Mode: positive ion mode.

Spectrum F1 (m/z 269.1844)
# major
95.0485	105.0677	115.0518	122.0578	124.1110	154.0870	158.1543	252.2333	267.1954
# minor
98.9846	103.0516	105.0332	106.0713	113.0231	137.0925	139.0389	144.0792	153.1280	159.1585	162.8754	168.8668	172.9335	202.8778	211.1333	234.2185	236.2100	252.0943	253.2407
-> By mass alone: 113.0231 C5H5O3+. No confident formula. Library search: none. Retention 741 s.

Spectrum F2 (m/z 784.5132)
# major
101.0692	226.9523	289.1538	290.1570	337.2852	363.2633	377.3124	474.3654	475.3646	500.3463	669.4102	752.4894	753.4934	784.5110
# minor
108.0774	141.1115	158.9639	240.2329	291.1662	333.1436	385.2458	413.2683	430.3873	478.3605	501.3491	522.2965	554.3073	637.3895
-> Precursor loses CH4O to 752.4894. By mass alone: 101.0692 C4H9N2O+. No confident formula. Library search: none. Retention 850 s.

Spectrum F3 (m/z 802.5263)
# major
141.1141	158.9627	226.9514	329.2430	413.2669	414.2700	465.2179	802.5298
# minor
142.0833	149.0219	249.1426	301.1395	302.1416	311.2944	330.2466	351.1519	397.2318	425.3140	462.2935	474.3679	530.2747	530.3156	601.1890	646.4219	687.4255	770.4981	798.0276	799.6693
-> No confident formula. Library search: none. Retention 850 s.

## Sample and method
Organism: Xenorhabdus
Instrument: impact
Study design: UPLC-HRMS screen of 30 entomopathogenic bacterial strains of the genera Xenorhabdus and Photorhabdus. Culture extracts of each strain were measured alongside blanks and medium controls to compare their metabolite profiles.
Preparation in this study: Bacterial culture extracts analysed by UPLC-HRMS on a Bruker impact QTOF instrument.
Dataset: Xenorhabdus Photorhabdus GoetheUni
MassIVE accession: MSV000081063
